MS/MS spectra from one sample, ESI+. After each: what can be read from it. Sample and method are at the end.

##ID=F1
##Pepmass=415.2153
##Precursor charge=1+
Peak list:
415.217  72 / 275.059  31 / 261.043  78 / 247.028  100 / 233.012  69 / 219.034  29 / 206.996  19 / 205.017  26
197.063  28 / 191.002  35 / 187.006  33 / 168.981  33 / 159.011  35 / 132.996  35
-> Probably not a sample metabolite as such: calcium adduct ion, CaC15H39N2O6S+. Eluted at 469 s.

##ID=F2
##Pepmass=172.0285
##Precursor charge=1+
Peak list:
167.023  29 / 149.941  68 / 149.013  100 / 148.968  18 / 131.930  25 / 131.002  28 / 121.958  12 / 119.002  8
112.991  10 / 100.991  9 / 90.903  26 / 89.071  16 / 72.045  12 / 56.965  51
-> Likely inorganic or metal-containing ion. Eluted at 452 s.

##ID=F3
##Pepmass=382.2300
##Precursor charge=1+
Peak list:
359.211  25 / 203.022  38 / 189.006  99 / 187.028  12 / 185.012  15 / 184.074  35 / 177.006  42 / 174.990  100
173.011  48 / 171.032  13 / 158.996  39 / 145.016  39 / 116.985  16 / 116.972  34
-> No confident formula. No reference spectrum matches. Eluted at 530 s.

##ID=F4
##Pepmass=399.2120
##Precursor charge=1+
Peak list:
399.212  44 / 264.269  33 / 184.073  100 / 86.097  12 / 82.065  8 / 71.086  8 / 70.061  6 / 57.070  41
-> Small ions: 86.097 C5H12N+, 82.065 C5H8N+, 71.086 C5H11+, 57.070 C4H9+. No confident formula. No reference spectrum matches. Eluted at 487 s.

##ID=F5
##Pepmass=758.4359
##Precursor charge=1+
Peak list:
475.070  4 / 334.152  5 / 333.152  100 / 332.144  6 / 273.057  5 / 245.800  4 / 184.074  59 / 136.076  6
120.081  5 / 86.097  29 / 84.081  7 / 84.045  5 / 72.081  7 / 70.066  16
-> Small ions: 120.081 C8H10N+, 86.097 C5H12N+, 84.081 C5H10N+, 84.045 C4H6NO+, 72.081 C4H10N+, 70.066 C4H8N+. Commonly read as 70.066 (proline immonium), though other structures fit. No confident formula. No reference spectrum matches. Eluted at 416 s.

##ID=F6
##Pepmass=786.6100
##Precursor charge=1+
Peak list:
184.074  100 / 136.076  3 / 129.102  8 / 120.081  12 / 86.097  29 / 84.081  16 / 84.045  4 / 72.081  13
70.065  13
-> Small ions: 120.081 C8H10N+, 86.097 C5H12N+, 84.081 C5H10N+, 72.081 C4H10N+, 70.065 C4H8N+. Commonly read as 84.081 (lysine or pipecolate immonium), though other structures fit. No confident formula. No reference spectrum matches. Eluted at 399 s.

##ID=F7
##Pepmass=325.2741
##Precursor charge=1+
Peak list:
325.274  100 (C20H37O3+ precursor) / 135.117  21 (C10H15+) / 121.101  16 (C9H13+) / 109.101  17 (C8H13+) / 97.102  27 (C7H13+) / 95.086  34 (C7H11+) / 83.086  44 (C6H11+) / 81.070  34 (C6H9+)
69.070  47 (C5H9+) / 67.055  24 (C5H7+) / 62.061  40 / 57.071  30 (C4H9+) / 57.034  16 (C3H5O+) / 55.055  29 (C4H7+)
-> Likely formula C20H38O4 ([M+H-H2O]+, ion C20H37O3+). Class: Glycerolipids. Eluted at 447 s.

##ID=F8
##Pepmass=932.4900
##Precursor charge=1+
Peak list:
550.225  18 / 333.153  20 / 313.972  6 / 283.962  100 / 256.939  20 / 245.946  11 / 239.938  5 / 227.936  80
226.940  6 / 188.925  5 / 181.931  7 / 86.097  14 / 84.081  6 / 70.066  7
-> Small ions: 86.097 C5H12N+, 84.081 C5H10N+, 70.066 C4H8N+. No confident formula. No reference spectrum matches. Eluted at 415 s.

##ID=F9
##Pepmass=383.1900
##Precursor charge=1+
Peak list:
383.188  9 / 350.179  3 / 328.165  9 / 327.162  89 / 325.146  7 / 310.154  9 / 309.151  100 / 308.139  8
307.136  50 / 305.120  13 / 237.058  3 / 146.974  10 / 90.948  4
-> Probably not a sample metabolite as such: iron adduct ion, FeC14H37N3O3S+. Eluted at 425 s.

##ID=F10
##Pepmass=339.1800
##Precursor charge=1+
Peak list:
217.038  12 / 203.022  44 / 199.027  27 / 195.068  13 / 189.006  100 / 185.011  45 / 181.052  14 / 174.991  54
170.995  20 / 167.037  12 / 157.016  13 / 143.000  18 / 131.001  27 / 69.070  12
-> Likely metal adduct ion. Eluted at 503 s.

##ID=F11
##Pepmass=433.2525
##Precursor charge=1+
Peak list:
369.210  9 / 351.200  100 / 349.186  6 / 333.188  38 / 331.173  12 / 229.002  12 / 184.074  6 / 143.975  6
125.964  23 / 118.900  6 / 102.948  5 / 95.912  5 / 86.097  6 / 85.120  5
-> Small ions: 86.097 C5H12N+. Candidate ion formulas, none certain: C24H37N2O3S+ (63% of fragment height). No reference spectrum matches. Eluted at 532 s.

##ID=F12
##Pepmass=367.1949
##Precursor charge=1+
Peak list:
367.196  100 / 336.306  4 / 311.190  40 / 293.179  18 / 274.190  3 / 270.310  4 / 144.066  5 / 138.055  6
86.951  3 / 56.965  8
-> Small ions: 144.066 C6H10NO3+, 138.055 C7H8NO2+. No confident formula. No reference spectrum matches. Eluted at 436 s.

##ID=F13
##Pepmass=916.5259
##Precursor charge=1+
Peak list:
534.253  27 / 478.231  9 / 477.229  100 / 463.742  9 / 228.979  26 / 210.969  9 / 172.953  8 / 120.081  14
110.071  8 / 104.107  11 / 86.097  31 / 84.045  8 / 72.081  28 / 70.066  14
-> Small ions: 120.081 C8H10N+, 110.071 C5H8N3+, 104.107 C5H14NO+, 86.097 C5H12N+, 84.045 C4H6NO+, 72.081 C4H10N+, 70.066 C4H8N+. Commonly read as 86.097 (leucine or isoleucine immonium), though other structures fit. No confident formula. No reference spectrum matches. Eluted at 416 s.

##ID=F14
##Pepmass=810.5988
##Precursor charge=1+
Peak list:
775.672  3 / 724.796  4 / 471.746  4 / 250.201  3 / 216.923  6 / 184.074  100 (C5H15NO4P+) / 146.982  13 / 90.977  7
86.097  17 (C5H12N+) / 80.948  5
-> Lipid PC 38:4 (C46H84NO8P, [M+H]+); chains and positions are not fixed. A better scan would help confirm this. Eluted at 706 s.

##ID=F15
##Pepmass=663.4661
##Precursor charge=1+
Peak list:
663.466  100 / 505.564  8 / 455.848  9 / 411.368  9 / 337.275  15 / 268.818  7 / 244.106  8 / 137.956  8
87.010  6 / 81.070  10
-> Ion formula C33H68NaO11+; adduct and structure open. Another ion of the same compound would help confirm this. Eluted at 436 s.

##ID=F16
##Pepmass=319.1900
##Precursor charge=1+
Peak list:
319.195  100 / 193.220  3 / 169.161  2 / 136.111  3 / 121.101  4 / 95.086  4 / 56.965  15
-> Small ions: 121.101 C9H13+, 95.086 C7H11+. No confident formula. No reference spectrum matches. Eluted at 447 s.

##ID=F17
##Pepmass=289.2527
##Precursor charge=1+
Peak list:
289.253  100 (C20H33O+ precursor) / 271.242  48 (C20H31+ loss of H2O) / 191.180  22 (C14H23+ loss of C6H10O) / 163.149  17 (C12H19+) / 149.133  17 (C11H17+) / 145.102  17 (C11H13+) / 135.117  25 (C10H15+) / 133.102  16 (C10H13+)
121.101  44 (C9H13+) / 107.086  29 (C8H11+) / 95.086  26 (C7H11+) / 93.070  30 (C7H9+) / 81.070  28 (C6H9+) / 67.055  20 (C5H7+)
-> Likely formula C20H34O2 ([M+H-H2O]+, ion C20H33O+). Class: Fatty Acyls. Eluted at 454 s.

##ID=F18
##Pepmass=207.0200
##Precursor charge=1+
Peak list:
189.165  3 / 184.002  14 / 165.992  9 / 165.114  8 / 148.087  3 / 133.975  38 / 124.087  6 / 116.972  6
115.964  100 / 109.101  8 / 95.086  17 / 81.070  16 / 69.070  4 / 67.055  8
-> No confident formula. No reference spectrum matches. Eluted at 454 s.

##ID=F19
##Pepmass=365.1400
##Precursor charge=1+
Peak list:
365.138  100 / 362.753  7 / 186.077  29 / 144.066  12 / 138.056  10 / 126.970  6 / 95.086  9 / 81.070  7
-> Small ions: 144.066 C6H10NO3+, 138.056 C7H8NO2+, 95.086 C7H11+, 81.070 C6H9+. No confident formula. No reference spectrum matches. Eluted at 481 s.

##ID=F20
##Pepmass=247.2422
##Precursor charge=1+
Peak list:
247.243  100 (C18H31+ precursor) / 177.164  16 (C13H21+ loss of C5H10) / 163.148  31 (C12H19+ loss of C6H12) / 149.133  37 (C11H17+ loss of C7H14) / 135.117  50 (C10H15+) / 124.087  78 / 121.101  48 (C9H13+) / 109.101  19 (C8H13+)
107.086  32 (C8H11+) / 95.086  37 (C7H11+) / 93.070  28 (C7H9+) / 81.070  32 (C6H9+) / 79.055  13 (C6H7+) / 69.070  16 (C5H9+)
-> Ion formula C18H31+; adduct and structure open. Eluted at 411 s.

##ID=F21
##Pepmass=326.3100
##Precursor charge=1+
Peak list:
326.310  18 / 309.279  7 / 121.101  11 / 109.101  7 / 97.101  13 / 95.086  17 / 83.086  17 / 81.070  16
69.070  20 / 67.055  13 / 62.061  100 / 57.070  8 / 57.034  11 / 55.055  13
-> Small ions: 121.101 C9H13+, 109.101 C8H13+, 97.101 C7H13+, 95.086 C7H11+, 83.086 C6H11+, 81.070 C6H9+, 69.070 C5H9+, 67.055 C5H7+, 62.061 C2H8NO+, 57.070 C4H9+, 57.034 C3H5O+, 55.055 C4H7+. No confident formula. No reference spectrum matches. Eluted at 446 s.

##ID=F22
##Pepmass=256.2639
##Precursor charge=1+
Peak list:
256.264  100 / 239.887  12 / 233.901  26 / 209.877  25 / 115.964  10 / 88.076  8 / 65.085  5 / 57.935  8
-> Best ion formula, uncertain: C16H34NO+. A better scan would help confirm this. Eluted at 530 s.

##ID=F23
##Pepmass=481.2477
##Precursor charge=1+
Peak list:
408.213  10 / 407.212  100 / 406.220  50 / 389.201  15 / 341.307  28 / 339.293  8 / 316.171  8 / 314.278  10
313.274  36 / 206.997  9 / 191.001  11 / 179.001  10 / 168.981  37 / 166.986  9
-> No confident formula. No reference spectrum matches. Eluted at 458 s.

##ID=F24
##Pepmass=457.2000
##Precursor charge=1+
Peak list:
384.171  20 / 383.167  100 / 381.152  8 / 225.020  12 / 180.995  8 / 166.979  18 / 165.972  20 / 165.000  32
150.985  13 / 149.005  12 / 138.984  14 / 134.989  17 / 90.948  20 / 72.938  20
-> No confident formula. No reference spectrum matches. Eluted at 434 s.

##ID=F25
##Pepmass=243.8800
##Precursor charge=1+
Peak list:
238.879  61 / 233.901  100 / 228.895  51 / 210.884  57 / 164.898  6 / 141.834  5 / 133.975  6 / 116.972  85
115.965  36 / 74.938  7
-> Likely inorganic or metal-containing ion. Eluted at 656 s.

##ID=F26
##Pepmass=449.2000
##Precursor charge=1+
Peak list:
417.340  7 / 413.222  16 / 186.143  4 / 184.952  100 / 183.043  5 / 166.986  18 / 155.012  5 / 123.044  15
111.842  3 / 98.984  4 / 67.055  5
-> Small ions: 123.044 C7H7O2+, 67.055 C5H7+. No confident formula. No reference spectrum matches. Eluted at 472 s.

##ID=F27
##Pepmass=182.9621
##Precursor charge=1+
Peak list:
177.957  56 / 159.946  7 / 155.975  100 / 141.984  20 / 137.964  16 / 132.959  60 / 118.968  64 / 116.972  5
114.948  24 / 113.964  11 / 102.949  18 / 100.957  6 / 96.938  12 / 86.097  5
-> Likely inorganic or metal-containing ion. Eluted at 554 s.

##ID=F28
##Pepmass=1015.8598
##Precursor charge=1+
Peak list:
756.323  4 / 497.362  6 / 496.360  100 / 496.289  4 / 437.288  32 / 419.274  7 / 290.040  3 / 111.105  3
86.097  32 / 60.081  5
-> Small ions: 86.097 C5H12N+, 60.081 C3H10N+. Commonly read as 86.097 (leucine or isoleucine immonium), though other structures fit. No confident formula. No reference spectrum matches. Eluted at 531 s.

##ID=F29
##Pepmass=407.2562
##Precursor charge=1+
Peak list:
333.152  14 / 169.026  100 (C4H10O5P+) / 113.000  47 (CH6O4P+) / 95.086  4 / 85.102  3 / 71.086  3 / 57.070  5 (C4H9+)
-> Likely formula C20H39O6P ([M+H]+, ion C20H40O6P+). Class: Glycerophospholipids. Eluted at 428 s.
Possible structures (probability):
CCCCCCCCCCCCCCCC(=O)OCC1COP(=O)(OC)O1 as [M+H]+ (in silico): 16%
CCCCCCCCCCCCCCCC(=O)OCC(O)COP(=O)(O)OC as [M+H-H2O]+: 9%
something else: 75%

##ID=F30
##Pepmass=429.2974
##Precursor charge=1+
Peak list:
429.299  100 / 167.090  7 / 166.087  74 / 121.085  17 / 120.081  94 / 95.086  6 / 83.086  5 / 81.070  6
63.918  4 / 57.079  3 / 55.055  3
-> Small ions: 120.081 C8H10N+, 95.086 C7H11+, 83.086 C6H11+, 81.070 C6H9+. Commonly read as 120.081 (phenylalanine immonium), though other structures fit. Candidate ion formulas, none certain: C22H41N2O6+ (72% of fragment height). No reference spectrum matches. Eluted at 470 s.

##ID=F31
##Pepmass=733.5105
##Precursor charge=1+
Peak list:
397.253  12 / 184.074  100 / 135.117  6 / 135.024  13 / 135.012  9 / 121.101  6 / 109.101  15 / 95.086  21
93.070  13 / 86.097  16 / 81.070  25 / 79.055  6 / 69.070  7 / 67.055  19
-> Small ions: 135.117 C10H15+, 121.101 C9H13+, 109.101 C8H13+, 95.086 C7H11+, 93.070 C7H9+, 86.097 C5H12N+, 81.070 C6H9+, 79.055 C6H7+, 69.070 C5H9+, 67.055 C5H7+. Candidate ion formulas, none certain: C38H74N2O9P+ (96% of fragment height). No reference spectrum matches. Eluted at 440 s.

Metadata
Organism or sample type: Mus musculus
Mass spectrometer: Q Exactive
Preparation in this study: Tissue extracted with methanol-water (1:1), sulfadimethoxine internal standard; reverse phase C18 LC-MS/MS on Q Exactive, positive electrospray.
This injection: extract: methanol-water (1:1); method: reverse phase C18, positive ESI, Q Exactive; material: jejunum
Project: ABX 3D Mouse Plates 1-16
Repository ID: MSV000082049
